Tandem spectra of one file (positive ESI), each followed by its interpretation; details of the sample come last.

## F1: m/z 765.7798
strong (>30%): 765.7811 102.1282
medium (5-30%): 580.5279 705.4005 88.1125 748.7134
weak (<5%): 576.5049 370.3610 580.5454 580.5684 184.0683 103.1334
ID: Fragments with one fitting formula: 102.1282 C6H16N+, 88.1125 C5H14N+. No confident formula. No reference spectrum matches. Eluted at 9.2 min.

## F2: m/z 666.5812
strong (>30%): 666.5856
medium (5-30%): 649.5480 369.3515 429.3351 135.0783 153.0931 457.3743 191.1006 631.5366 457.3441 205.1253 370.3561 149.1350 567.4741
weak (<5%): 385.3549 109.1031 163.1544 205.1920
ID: Ion formula C44H76NO3+; adduct and structure open. This scan alone may not settle the call. Eluted at 9.9 min.

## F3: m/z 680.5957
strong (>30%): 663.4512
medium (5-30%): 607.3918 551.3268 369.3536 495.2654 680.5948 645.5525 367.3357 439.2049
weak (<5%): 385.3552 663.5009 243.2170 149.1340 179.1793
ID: Ion formula C45H78NO3+; adduct and structure open. This scan alone may not settle the call. Some main peaks are unassigned, so the spectrum may be mixed. Eluted at 9.1 min.

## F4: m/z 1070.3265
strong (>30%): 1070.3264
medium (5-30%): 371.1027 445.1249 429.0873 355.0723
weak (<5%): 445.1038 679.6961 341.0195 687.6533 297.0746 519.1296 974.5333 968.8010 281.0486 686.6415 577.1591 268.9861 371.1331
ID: Likely siloxane background ion. Eluted at 9.1 min.

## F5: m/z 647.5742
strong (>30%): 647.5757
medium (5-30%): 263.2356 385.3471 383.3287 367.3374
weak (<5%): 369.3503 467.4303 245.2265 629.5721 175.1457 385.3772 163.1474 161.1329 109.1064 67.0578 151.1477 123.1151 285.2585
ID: C45H75O2+; most likely C45H74O2 as [M+H]+. No structure assigned. Eluted at 9.6 min.
Chance of each structure for C45H74O2 [M+H]+: CCCCCC=CCC=CCCCCCCCC(=O)OC1=CCC2(C)C(=CCC3C2CCC2(C)C(C(C)CCCC(C)C)CCC32)C1 (in silico) 15%; CCC=CCC=CCC=CCCCCCCCC(=O)OC=C(C)CCCC(C)C1CCC2C3CCC4CCCCC4(C)C3CCC12C 14%; C=C1CCC(OC(=O)CCCCCCCC=CCC=CCCCCC)CC1=CC=C1CCCC2(C)C1CCC2C(C)CCCC(C)C 5%; not listed 66%
Peak formulas, by exact mass: m/z 161.1329 C12H17+; m/z 163.1474 C12H19+; m/z 245.2265 C18H29+; m/z 263.2356 C18H31O+; m/z 367.3374 C27H43+; m/z 369.3503 C27H45+; m/z 383.3287 C27H43O+; m/z 385.3471 C27H45O+; m/z 647.5757 precursor

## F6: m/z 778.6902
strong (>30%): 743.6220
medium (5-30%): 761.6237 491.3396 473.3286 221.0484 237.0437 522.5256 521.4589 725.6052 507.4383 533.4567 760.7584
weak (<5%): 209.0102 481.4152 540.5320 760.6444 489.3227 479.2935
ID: Best ion formula, uncertain: C48H92NO6+. This scan alone may not settle the call. Some main peaks are unassigned, so the spectrum may be mixed. Eluted at 9.8 min.

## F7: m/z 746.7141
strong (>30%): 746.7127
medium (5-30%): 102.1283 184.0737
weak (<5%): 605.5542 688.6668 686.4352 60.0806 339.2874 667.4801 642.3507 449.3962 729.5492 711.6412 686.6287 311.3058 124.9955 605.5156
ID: Fragments with one fitting formula: 102.1283 C6H16N+, 60.0806 C3H10N+. No confident formula. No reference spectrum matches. Eluted at 9.2 min.

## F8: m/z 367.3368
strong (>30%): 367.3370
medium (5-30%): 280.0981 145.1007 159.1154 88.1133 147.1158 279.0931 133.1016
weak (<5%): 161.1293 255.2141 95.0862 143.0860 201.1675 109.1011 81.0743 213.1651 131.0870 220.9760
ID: Best ion formula, uncertain: C27H43+. This scan alone may not settle the call. Eluted at 9.2 min.

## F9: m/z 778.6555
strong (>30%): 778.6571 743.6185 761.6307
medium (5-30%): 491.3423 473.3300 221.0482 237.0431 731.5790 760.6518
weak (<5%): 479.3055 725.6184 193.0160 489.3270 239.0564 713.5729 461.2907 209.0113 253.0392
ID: Best ion formula, uncertain: C47H88NO7+. This spectrum alone may not be enough to confirm it. Eluted at 9.5 min.
Peak formulas, by exact mass: m/z 743.6185 C47H83O6+ loss of H2O + NH3; m/z 761.6307 C47H85O7+ loss of NH3; m/z 778.6571 precursor

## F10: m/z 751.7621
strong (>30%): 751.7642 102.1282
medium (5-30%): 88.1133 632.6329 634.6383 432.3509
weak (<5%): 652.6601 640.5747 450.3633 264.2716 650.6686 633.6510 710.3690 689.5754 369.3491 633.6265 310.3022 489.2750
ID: Fragments with one fitting formula: 102.1282 C6H16N+. Ranked ion formulas (unconfirmed): C48H99N2O3+ (score 0.10, explains 41%). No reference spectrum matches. Eluted at 9.0 min.

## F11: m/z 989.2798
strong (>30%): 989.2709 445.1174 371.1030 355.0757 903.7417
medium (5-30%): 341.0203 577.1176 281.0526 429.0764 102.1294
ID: Likely siloxane background ion. This scan alone may not settle the call. Eluted at 10.3 min.

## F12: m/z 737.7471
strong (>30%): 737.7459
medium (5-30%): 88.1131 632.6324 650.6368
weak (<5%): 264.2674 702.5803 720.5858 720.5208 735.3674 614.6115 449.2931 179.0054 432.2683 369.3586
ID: Fragments with one fitting formula: 88.1131 C5H14N+. Ranked ion formulas (unconfirmed): C47H97N2O3+ (score 0.16, explains 32%). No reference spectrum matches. Eluted at 9.0 min.

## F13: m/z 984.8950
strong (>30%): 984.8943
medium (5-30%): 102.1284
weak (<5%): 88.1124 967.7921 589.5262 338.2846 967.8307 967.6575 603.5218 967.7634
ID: Best ion formula, uncertain: C63H118NO6+. Eluted at 10.6 min.

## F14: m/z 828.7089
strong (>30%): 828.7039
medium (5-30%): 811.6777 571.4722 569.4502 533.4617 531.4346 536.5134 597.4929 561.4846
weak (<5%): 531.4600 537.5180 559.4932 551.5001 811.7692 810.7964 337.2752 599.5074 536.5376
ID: Best ion formula, uncertain: C52H94NO6+. Likely class: Glycerolipids. Eluted at 9.7 min.
Peak formulas, by exact mass: m/z 337.2752 C21H37O3+; m/z 531.4600 C31H63O6+; m/z 536.5376 C35H70NO2+; m/z 551.5001 C35H67O4+; m/z 559.4932 C33H67O6+; m/z 561.4846 C36H65O4+; m/z 571.4722 C37H63O4+; m/z 599.5074 C39H67O4+; m/z 811.6777 C52H91O6+ loss of NH3; m/z 828.7039 precursor

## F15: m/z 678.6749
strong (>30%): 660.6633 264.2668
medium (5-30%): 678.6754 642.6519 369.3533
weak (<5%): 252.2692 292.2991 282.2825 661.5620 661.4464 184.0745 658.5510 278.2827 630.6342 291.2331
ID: A weak lead: Cer 44:1;O2, C44H87NO3, [M+H]+. Eluted at 9.4 min.
Peak formulas, by exact mass: m/z 252.2692 C17H34N+; m/z 292.2991 C20H38N+; m/z 369.3533 C27H45+; m/z 642.6519 C44H84NO+ loss of 2 H2O; m/z 660.6633 C44H86NO2+ loss of H2O; m/z 678.6754 precursor

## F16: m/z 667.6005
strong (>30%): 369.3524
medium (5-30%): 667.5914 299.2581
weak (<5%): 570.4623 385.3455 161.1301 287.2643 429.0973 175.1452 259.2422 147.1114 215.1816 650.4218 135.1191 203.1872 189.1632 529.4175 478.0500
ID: Likely the lipid CE 18:1;O (C45H78O3, [M+H]+). Eluted at 9.6 min.
Peak formulas, by exact mass: m/z 299.2581 C18H35O3+; m/z 369.3524 C27H45+; m/z 385.3455 C27H45O+

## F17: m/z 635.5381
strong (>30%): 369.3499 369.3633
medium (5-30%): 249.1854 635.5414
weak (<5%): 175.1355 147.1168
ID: C43H71O3+; most likely C43H70O3 as [M+H]+. No structure assigned. Eluted at 9.8 min.
Chance of each structure for C43H70O3 [M+H]+: CCCc1oc(CCCCCCC(=O)OC2CCC3(C)C(=CCC4C3CCC3(C)C(C(C)CCCC(C)C)CCC43)C2)c(C)c1C 23%; CCCCCc1ccc(CCCCCCC(=O)OC2CCC3(C)C(=CCC4C3CCC3(C)C(C(C)CCCC(C)C)CCC43)C2)o1 9%; CCCCCCc1ccc(CCCCCC(=O)OC2CCC3(C)C(=CCC4C3CCC3(C)C(C(C)CCCC(C)C)CCC43)C2)o1 9%; CCCCCc1oc(CCCCC(=O)OC2CCC3(C)C(=CCC4C3CCC3(C)C(C(C)CCCC(C)C)CCC43)C2)c(C)c1C 6%; CCCCc1ccc(CCCCCCCC(=O)OC2CCC3(C)C(=CCC4C3CCC3(C)C(C(C)CCCC(C)C)CCC43)C2)o1 6%; not listed 47%
Peak formulas, by exact mass: m/z 147.1168 C11H15+; m/z 249.1854 C16H25O2+; m/z 369.3499 C27H45+; m/z 635.5414 precursor

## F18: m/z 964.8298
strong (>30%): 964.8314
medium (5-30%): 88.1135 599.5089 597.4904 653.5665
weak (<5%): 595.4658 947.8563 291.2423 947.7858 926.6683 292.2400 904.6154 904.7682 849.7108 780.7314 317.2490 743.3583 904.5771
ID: Best ion formula, uncertain: C62H110NO6+. This scan alone may not settle the call. Eluted at 9.9 min.

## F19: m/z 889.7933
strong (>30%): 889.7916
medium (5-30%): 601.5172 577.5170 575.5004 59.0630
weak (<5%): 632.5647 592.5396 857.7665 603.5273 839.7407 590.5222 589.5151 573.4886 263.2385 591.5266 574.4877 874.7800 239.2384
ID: Best ion formula, uncertain: C55H105N2O6+. This ion alone may not settle the call. Eluted at 10.5 min.
Peak formulas, by exact mass: m/z 239.2384 C16H31O+; m/z 263.2385 C18H31O+; m/z 573.4886 C37H65O4+; m/z 589.5151 C33H69N2O6+; m/z 603.5273 C34H71N2O6+; m/z 632.5647 C40H74NO4+; m/z 839.7407 C54H97NO5+•; m/z 857.7665 C54H101N2O5+ loss of CH4O; m/z 889.7916 precursor

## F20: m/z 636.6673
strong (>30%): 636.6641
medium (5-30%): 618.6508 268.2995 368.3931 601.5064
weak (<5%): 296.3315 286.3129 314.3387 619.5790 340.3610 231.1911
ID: Best ion formula, uncertain: C42H86NO2+. This scan alone may not settle the call. Eluted at 9.3 min.
Chance of each structure for C42H85NO2 [M+H]+: N-[(2S,3R)-3-hydroxyoctadecan-2-yl]tetracosanamide, CCCCCCCCCCCCCCCCCCCCCCCC(=O)NC(C)C(O)CCCCCCCCCCCCCCC 13%; N-(1-hydroxyoctadecan-2-yl)tetracosanamide, CCCCCCCCCCCCCCCCCCCCCCCC(=O)NC(CO)CCCCCCCCCCCCCCCC 5%; not listed 82%
Peak formulas, by exact mass: m/z 268.2995 C18H38N+; m/z 296.3315 C20H42N+; m/z 618.6508 C42H84NO+ loss of H2O; m/z 636.6641 precursor

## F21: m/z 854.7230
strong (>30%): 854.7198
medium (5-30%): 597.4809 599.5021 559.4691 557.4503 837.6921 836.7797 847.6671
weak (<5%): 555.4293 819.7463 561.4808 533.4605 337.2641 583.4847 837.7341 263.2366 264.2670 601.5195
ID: Ion formula C54H96NO6+; adduct and structure open. This scan alone may not settle the call. Eluted at 9.8 min.

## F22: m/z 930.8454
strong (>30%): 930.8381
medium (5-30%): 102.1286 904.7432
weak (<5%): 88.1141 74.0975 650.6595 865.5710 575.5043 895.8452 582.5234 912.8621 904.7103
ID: Fragments with one fitting formula: 102.1286 C6H16N+, 74.0975 C4H12N+. No confident formula. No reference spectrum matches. Eluted at 10.3 min.

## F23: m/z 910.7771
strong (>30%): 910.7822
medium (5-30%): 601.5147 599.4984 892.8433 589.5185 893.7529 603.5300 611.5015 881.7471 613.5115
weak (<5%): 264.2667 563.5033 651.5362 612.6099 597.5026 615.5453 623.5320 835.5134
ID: Ion formula C58H104NO6+; adduct and structure open. This scan alone may not settle the call. Eluted at 10.3 min.

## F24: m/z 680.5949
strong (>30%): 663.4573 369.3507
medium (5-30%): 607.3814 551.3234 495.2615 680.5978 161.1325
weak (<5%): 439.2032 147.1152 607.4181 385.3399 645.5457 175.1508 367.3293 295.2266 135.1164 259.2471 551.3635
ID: Ion formula C45H78NO3+; adduct and structure open. This scan alone may not settle the call. Some main peaks are unassigned, so the spectrum may be mixed. Eluted at 9.7 min.

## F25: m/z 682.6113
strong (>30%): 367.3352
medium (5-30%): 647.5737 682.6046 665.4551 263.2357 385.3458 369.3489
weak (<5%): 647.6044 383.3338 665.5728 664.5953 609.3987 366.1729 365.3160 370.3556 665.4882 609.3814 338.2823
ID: Likely the lipid CE 18:2;O (C45H76O3, [M+NH4]+). Eluted at 9.5 min.
Peak formulas, by exact mass: m/z 263.2357 C18H31O+; m/z 367.3352 C27H43+; m/z 385.3458 C27H45O+; m/z 647.5737 C45H75O2+ loss of H2O + NH3

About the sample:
Run type: pooled QC
Dataset: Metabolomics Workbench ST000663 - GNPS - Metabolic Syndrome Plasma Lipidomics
